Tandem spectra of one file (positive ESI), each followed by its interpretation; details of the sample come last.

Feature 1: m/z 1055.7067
67.0546 <292> = C5H7+
79.0544 <143> = C6H7+
81.0700 <274> = C6H9+
87.0440 <461> = C4H7O2+
89.0598 <1000> = C4H9O2+
91.0542 <333> = C7H7+
93.0699 <291> = C7H9+
95.0855 <298> = C7H11+
105.0700 <300> = C8H9+
119.0855 <225> = C9H11+
121.1012 <232>
131.0856 <316> = C10H11+
133.0860 <399> = C6H13O3+
145.1014 <304> = C11H13+
Result: Likely formula C52H104O19 ([M+Na]+, ion C52H104NaO19+). Another ion of the same compound would help confirm this. Retention 504 s.

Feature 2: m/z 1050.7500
67.0546 <80> = C5H7+
79.0545 <65> = C6H7+
81.0700 <77> = C6H9+
87.0442 <160> = C4H7O2+
89.0598 <462> = C4H9O2+
91.0544 <109> = C7H7+
93.0699 <93> = C7H9+
95.0857 <78> = C7H11+
107.0856 <56> = C8H11+
121.1014 <65>
133.0858 <224> = C6H13O3+
177.1124 <60> = C8H17O4+
311.2940 <1000> = C20H39O2+
312.2975 <58>
Result: Likely formula C52H104O19 ([M+NH4]+, ion C52H108NO19+). Retention 504 s.
Candidates for C52H104O19 [M+NH4]+, with the chance of each: CCCCCCCCCCCCCCCCCC(=O)OCCOCCOCCOCCOCCOCCOCCOCCOCCOCCOCCOCCOCCOCCOCCOCCOCCO (in silico), p=19%; other, p=81%

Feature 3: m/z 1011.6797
67.0546 <345> = C5H7+
79.0543 <359> = C6H7+
81.0702 <375> = C6H9+
87.0443 <434> = C4H7O2+
89.0597 <1000> = C4H9O2+
91.0542 <428> = C7H7+
93.0701 <427> = C7H9+
95.0855 <417> = C7H11+
105.0700 <272> = C8H9+
107.0854 <294> = C8H11+
121.1013 <295>
131.0856 <305> = C10H11+
133.0860 <495> = C6H13O3+
1011.6734 <309> = C50H100NaO18+ precursor
Result: Likely formula C50H100O18 ([M+Na]+, ion C50H100NaO18+). Another ion of the same compound would help confirm this. Retention 504 s.

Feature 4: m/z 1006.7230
67.0546 <88> = C5H7+
81.0701 <94> = C6H9+
87.0441 <116> = C4H7O2+
89.0598 <415> = C4H9O2+
91.0542 <78> = C7H7+
93.0698 <68> = C7H9+
95.0854 <73> = C7H11+
105.0700 <63> = C8H9+
117.0696 <67> = C9H9+
119.0857 <69> = C9H11+
133.0860 <215> = C6H13O3+
177.1128 <64> = C8H17O4+
311.2939 <1000> = C20H39O2+
312.2968 <78>
Result: Likely formula C50H100O18 ([M+NH4]+, ion C50H104NO18+). Retention 506 s.
Candidates for C50H100O18 [M+NH4]+, with the chance of each: CCCCCCCCCCCCCCCCCC(=O)OCCOCCOCCOCCOCCOCCOCCOCCOCCOCCOCCOCCOCCOCCOCCOCCO (in silico), p=16%; other, p=84%

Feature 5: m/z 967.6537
67.0546 <336> = C5H7+
71.0859 <193> = C5H11+
79.0546 <233> = C6H7+
81.0700 <335> = C6H9+
87.0442 <369> = C4H7O2+
89.0598 <1000> = C4H9O2+
91.0542 <331> = C7H7+
93.0699 <319> = C7H9+
95.0855 <330> = C7H11+
105.0700 <211> = C8H9+
107.0858 <215> = C8H11+
131.0858 <263> = C10H11+
133.0860 <411> = C6H13O3+
967.6500 <571> = C48H96NaO17+ precursor
Result: Likely formula C48H96O17 ([M+Na]+, ion C48H96NaO17+). Another ion of the same compound would help confirm this. Retention 506 s.

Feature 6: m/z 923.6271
67.0546 <383> = C5H7+
79.0544 <393> = C6H7+
81.0701 <450> = C6H9+
87.0443 <291> = C4H7O2+
89.0599 <662> = C4H9O2+
91.0544 <367> = C7H7+
93.0700 <347> = C7H9+
95.0855 <524> = C7H11+
105.0700 <288> = C8H9+
119.0853 <265> = C9H11+
121.1013 <333>
133.0862 <407> = C6H13O3+
133.1012 <271> = C10H13+
923.6290 <1000> = C46H92NaO16+ precursor
Result: Ion formula probably C46H92NaO16+. A better scan would help confirm this. Retention 508 s.
Candidates for C46H92O16 [M+Na]+, with the chance of each: CCCCCCCCCCCCCCCCCC(=O)OCCOCCOCCOCCOCCOCCOCCOCCOCCOCCOCCOCCOCCOCCO, p=29%; other, p=71%

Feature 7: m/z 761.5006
57.0704 <145> = C4H9+
59.0495 <242> = C3H7O+
71.0858 <189> = C5H11+
81.0701 <118> = C6H9+
85.1013 <101> = C6H13+
87.0441 <368> = C4H7O2+
89.0597 <1000> = C4H9O2+
93.0698 <104> = C7H9+
95.0856 <126> = C7H11+
117.0912 <127> = C6H13O2+
131.0706 <142> = C6H11O3+
133.0860 <562> = C6H13O3+
177.1123 <144> = C8H17O4+
761.5035 <453> = C38H74NaO13+ precursor
Result: [M+Na]+ of C38H74O13; a weak lead is CCCCCCCCCCCCCCCCCC(=O)OCCOCCOCCOCCOCCOCCOCCOCCOCCOCC(=O)O or something close to it. A better scan would help confirm this. Retention 509 s.
Candidates for C38H74O13 [M+Na]+, with the chance of each: CCCCCCCCCCCCCCCCCC(=O)OCCOCCOCCOCCOCCOCCOCCOCCOCCOCC(=O)O, p=59%; other, p=41%

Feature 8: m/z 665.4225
59.0495 <283> = C3H7O+
67.0546 <280> = C5H7+
81.0699 <403> = C6H9+
89.0598 <424>
95.0856 <454> = C7H11+
109.1012 <306> = C8H13+
121.1012 <229>
133.0858 <212>
199.1326 <450> = C11H19O3+
255.2323 <564> = C16H31O2+
485.3593 <306> = C29H50NaO4+ (loss of C6H12O6)
545.3821 <355>
605.4029 <352> = C33H58NaO8+ (loss of C2H4O2)
665.4251 <1000> = C35H62NaO10+ precursor
Result: Ion formula probably C35H62NaO10+. A better scan would help confirm this. Retention 509 s.

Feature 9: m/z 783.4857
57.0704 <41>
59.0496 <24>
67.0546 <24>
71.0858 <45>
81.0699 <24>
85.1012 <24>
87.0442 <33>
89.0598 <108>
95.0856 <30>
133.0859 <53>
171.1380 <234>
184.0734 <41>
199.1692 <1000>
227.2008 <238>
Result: Low-mass fragments fit 171.1380 C10H19O2+, 133.0859 C6H13O3+, 89.0598 C4H9O2+. No confident formula. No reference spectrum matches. Retention 509 s.

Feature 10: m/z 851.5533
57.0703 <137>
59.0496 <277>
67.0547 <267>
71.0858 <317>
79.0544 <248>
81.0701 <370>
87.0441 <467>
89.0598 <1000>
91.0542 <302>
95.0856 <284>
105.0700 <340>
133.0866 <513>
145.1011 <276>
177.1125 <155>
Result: Low-mass fragments fit 145.1011 C11H13+, 133.0866 C6H13O3+, 105.0700 C8H9+, 95.0856 C7H11+, 91.0542 C7H7+, 89.0598 C4H9O2+, 87.0441 C4H7O2+, 81.0701 C6H9+, 79.0544 C6H7+, 71.0858 C5H11+, 67.0547 C5H7+, 59.0496 C3H7O+, 57.0703 C4H9+. No confident formula. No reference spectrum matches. Retention 511 s.

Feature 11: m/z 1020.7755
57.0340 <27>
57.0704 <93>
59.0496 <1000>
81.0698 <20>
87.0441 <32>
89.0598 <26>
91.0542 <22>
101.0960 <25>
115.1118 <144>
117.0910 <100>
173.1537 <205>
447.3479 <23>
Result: Low-mass fragments fit 173.1537 C10H21O2+, 117.0910 C6H13O2+, 115.1118 C7H15O+, 59.0496 C3H7O+, 57.0704 C4H9+. No confident formula. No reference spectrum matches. Retention 513 s.

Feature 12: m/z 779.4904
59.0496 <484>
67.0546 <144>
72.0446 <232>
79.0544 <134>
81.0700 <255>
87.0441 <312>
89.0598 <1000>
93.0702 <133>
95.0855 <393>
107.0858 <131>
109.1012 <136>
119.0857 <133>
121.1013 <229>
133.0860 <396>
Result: Low-mass fragments fit 133.0860 C6H13O3+, 119.0857 C9H11+, 109.1012 C8H13+, 107.0858 C8H11+, 95.0855 C7H11+, 93.0702 C7H9+, 89.0598 C4H9O2+, 87.0441 C4H7O2+, 81.0700 C6H9+, 79.0544 C6H7+, 72.0446 C3H6NO+, 67.0546 C5H7+, 59.0496 C3H7O+. No confident formula. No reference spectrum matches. Retention 514 s.

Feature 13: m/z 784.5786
57.0703 <60> = C4H9+
59.0496 <454> = C3H7O+
71.0858 <50> = C5H11+
81.0312 <62>
87.0443 <85> = C4H7O2+
89.0598 <172> = C4H9O2+
95.0854 <74> = C7H11+
117.0547 <543> = C5H9O3+
133.0856 <88> = C6H13O3+
171.1381 <1000> = C10H19O2+
172.1411 <47>
184.0732 <68>
227.2008 <905> = C14H27O2+
228.2036 <64>
Result: Likely formula C40H78O13 ([M+NH4]+, ion C40H82NO13+). A better scan would help confirm this. Retention 514 s.
Candidates for C40H78O13 [M+NH4]+, with the chance of each: CCCCCCCCCCCCCC(=O)OCCOCCOCCOCCOCCOCCOCCOCCOCCOCCOC(=O)CCCCC (in silico), p=18%; other, p=82%

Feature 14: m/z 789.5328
59.0496 <604> = C3H7O+
67.0545 <244> = C5H7+
71.0858 <210> = C5H11+
72.0447 <620>
81.0701 <247> = C6H9+
86.0601 <337>
87.0441 <461> = C4H7O2+
89.0598 <1000> = C4H9O2+
95.0855 <229> = C7H11+
105.0702 <109> = C8H9+
133.0862 <521> = C6H13O3+
177.1120 <215> = C8H17O4+
447.3452 <121> = C26H48NaO4+
789.5264 <117> = C40H78NaO13+ precursor
Result: Likely formula C40H78O13 ([M+Na]+, ion C40H78NaO13+). Another ion of the same compound would help confirm this. Retention 514 s.

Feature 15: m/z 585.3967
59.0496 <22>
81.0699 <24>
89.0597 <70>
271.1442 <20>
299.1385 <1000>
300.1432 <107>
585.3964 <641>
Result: Ion formula probably C30H58NaO9+. A better scan would help confirm this. Retention 518 s.

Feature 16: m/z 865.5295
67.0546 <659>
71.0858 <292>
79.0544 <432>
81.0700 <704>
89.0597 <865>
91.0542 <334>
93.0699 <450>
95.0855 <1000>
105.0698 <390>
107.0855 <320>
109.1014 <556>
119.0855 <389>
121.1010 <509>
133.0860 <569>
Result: Low-mass fragments fit 133.0860 C6H13O3+, 119.0855 C9H11+, 109.1014 C8H13+, 107.0855 C8H11+, 105.0698 C8H9+, 95.0855 C7H11+, 93.0699 C7H9+, 91.0542 C7H7+, 89.0597 C4H9O2+, 81.0700 C6H9+, 79.0544 C6H7+, 71.0858 C5H11+, 67.0546 C5H7+. No confident formula. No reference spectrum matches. Retention 519 s.

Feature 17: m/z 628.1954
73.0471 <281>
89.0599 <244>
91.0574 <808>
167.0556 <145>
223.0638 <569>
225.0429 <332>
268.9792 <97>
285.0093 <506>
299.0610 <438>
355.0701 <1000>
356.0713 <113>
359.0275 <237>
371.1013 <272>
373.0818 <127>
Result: Reads as siloxane background ion. Retention 519 s.

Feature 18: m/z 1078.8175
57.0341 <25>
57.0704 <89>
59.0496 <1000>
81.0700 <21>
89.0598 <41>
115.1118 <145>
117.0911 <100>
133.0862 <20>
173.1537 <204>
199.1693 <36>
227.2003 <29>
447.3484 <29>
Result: Low-mass fragments fit 173.1537 C10H21O2+, 117.0911 C6H13O2+, 115.1118 C7H15O+, 59.0496 C3H7O+, 57.0704 C4H9+. No confident formula. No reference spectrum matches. Retention 524 s.

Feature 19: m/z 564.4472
57.0704 <36>
89.0598 <100>
133.0857 <52>
171.1381 <924> = C10H19O2+
172.1412 <34>
227.2008 <1000> = C14H27O2+
228.2049 <47>
Result: Likely CCCCCCCCCCCC(=O)OCCOCCOCCOCCOCCOC(=O)CCCCCCC or a close isomer (C30H58O8, [M+NH4]+). Retention 528 s.
Candidates for C30H58O8 [M+NH4]+, with the chance of each: CCCCCCCCCCCC(=O)OCCOCCOCCOCCOCCOC(=O)CCCCCCC, p=71%; CCCCCCCCCCCC(=O)OCCOCCOCCOCCOCCOC(=O)C(CC)CCCC, p=7%; other, p=22%

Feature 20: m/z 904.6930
57.0704 <253> = C4H9+
71.0859 <251> = C5H11+
73.0652 <121> = C4H9O+
81.0703 <107> = C6H9+
85.1012 <185> = C6H13+
87.0440 <218> = C4H7O2+
89.0598 <1000> = C4H9O2+
91.0541 <61> = C7H7+
95.0856 <117> = C7H11+
97.1013 <62> = C7H13+
117.0913 <109> = C6H13O2+
133.0861 <601> = C6H13O3+
177.1122 <142> = C8H17O4+
447.3497 <57>
Result: [M+NH4]+ of C46H94O15; a weak lead is CCCCCCCCCCCCCCCCCCOCCOCCOCCOCCOCCOCCOCCOCCOCCOCCOCCOCCOCCOCCO or something close to it. Retention 529 s.
Candidates for C46H94O15 [M+NH4]+, with the chance of each: CCCCCCCCCCCCCCCCCCOCCOCCOCCOCCOCCOCCOCCOCCOCCOCCOCCOCCOCCOCCO, p=64%; other, p=36%

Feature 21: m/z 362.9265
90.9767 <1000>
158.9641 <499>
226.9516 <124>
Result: Reads as salt cluster ion (C5H5O10Na6+). Retention 530 s.

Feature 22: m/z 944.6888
57.0704 <83> = C4H9+
67.0546 <41> = C5H7+
71.0859 <49> = C5H11+
81.0702 <48> = C6H9+
85.1013 <44> = C6H13+
89.0598 <131> = C4H9O2+
95.0856 <75> = C7H11+
133.0860 <65> = C6H13O3+
171.1380 <584> = C10H19O2+
199.1693 <926> = C12H23O2+
200.1728 <42>
227.2008 <1000> = C14H27O2+
228.2043 <49>
255.2318 <482> = C16H31O2+
Result: Likely formula C48H94O16 ([M+NH4]+, ion C48H98NO16+). Retention 531 s.
Candidates for C48H94O16 [M+NH4]+, with the chance of each: CCCCCCCCCCCCCC(=O)OCCOCCOCCOCCOCCOCCOCCOCCOCCOCCOCCOCCOCCOC(=O)CCCCCCC (in silico), p=11%; CCCCCCCCCCCC(=O)OCCOCCOCCOCCOCCOCCOCCOCCOCCOCCOCCOCCOCCOC(=O)CCCCCCCCC (in silico), p=10%; other, p=79%

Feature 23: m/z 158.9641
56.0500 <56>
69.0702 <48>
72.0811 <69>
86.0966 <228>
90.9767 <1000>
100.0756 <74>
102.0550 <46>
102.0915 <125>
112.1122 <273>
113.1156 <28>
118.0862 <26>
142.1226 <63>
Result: No confident formula. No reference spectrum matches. Retention 532 s.

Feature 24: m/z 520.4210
89.0598 <1000>
133.0859 <738>
143.1068 <308> = C8H15O2+
171.1382 <399> = C10H19O2+
177.1131 <131>
211.0137 <60>
227.2011 <321> = C14H27O2+
255.2321 <497> = C16H31O2+
265.1523 <72>
348.0327 <81>
516.2789 <80>
Result: [M+NH4]+ of C28H54O7; a weak lead is CCCCCCCCCCCC(=O)OCCOCCOCCOCCOC(=O)CCCCCCC or something close to it. A better scan would help confirm this. Retention 532 s.
Candidates for C28H54O7 [M+NH4]+, with the chance of each: CCCCCCCCCCCC(=O)OCCOCCOCCOCCOC(=O)CCCCCCC, p=28%; CCCCCCCCCCCC(=O)OCCOCCOCCOCCOC(=O)C(CC)CCCC, p=20%; other, p=52%

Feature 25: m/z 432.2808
87.0443 <40> = C4H7O2+
89.0598 <1000> = C4H9O2+ (*CCOCCO)
90.9767 <80>
133.0858 <640> = C6H13O3+ (*CCOCCOCCO)
151.0750 <20>
158.9636 <31>
177.1124 <141> = C8H17O4+ (*CCOCCOCCOCCO)
415.2540 <111> = C18H39O10+ (loss of NH3)
Result: Likely Nonaethylene glycol, OCCOCCOCCOCCOCCOCCOCCOCCOCCO (C18H38O10, [M+NH4]+). Retention 532 s.
Candidates for C18H38O10 [M+NH4]+, with the chance of each: Nonaethylene glycol, OCCOCCOCCOCCOCCOCCOCCOCCOCCO, p=87%; other, p=13%

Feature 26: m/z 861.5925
59.0496 <178> = C3H7O+
67.0547 <41> = C5H7+
81.0701 <98> = C6H9+
87.0442 <78> = C4H7O2+
89.0599 <167> = C4H9O2+
91.0542 <76> = C7H7+
95.0854 <87> = C7H11+
121.1012 <44>
133.0856 <79> = C6H13O3+
133.1012 <36> = C10H13+
199.1701 <42> = C12H23O2+
200.1732 <47>
227.2016 <47> = C14H27O2+
861.5916 <1000> = C44H86NaO14+ precursor
Result: Likely formula C44H86O14 ([M+Na]+, ion C44H86NaO14+). Retention 534 s.
Candidates for C44H86O14 [M+Na]+, with the chance of each: CCCCCCCCCCCC(=O)OCCOCCOCCOCCOCCOCCOCCOCCOCCOCCOCCOC(=O)CCCCCCCCC, p=38%; other, p=62%

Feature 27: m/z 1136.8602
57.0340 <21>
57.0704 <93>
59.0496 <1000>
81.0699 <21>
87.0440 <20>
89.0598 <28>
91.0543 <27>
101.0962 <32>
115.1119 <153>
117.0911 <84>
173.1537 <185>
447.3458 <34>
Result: Low-mass fragments fit 173.1537 C10H21O2+, 117.0911 C6H13O2+, 115.1119 C7H15O+, 59.0496 C3H7O+, 57.0704 C4H9+. No confident formula. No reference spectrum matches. Retention 535 s.

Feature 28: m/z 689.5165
59.0496 <233> = C3H7O+
67.0545 <52> = C5H7+
81.0700 <111> = C6H9+
89.0598 <120>
95.0855 <154> = C7H11+
109.1012 <102> = C8H13+
133.0858 <39>
135.1166 <47> = C10H15+
149.1328 <36> = C11H17+
163.1490 <36> = C12H19+
372.3699 <36>
448.3497 <36>
479.2894 <34>
689.5190 <1000> = C36H74NaO10+ precursor
Result: [M+Na]+ of C36H74O10; a weak lead is CCCCCCCCCCCCOCC(C)OCC(C)OCC(C)OCC(C)OCC(C)OCC(C)OCCOCCOCCO or something close to it. Likely class: Organooxygen compounds. Another ion of the same compound would help confirm this. Retention 536 s.

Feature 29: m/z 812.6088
57.0703 <29>
71.0858 <24>
85.1012 <21>
95.0855 <28>
171.1380 <134> = C10H19O2+
199.1693 <1000> = C12H23O2+
200.1726 <49>
227.2007 <947> = C14H27O2+
228.2039 <52>
255.2317 <126> = C16H31O2+
Result: Likely CCCCCCCCCCCC(=O)OCCOCCOCCOCCOCCOCCOCCOCCOCCOCCOC(=O)CCCCCCCCC or a close isomer (C42H82O13, [M+NH4]+). Likely class: Glycerolipids. Retention 537 s.
Candidates for C42H82O13 [M+NH4]+, with the chance of each: CCCCCCCCCCCC(=O)OCCOCCOCCOCCOCCOCCOCCOCCOCCOCCOC(=O)CCCCCCCCC, p=76%; other, p=24%

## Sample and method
Source: Homo sapiens
Mass spectrometer: Q Exactive
Study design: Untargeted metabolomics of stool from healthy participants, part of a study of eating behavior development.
Run details: material: stool; clinical group: healthy; method: C18 RP-UHPLC, Q Exactive, positive mode; extract: ethanol-water (9:1)
Title: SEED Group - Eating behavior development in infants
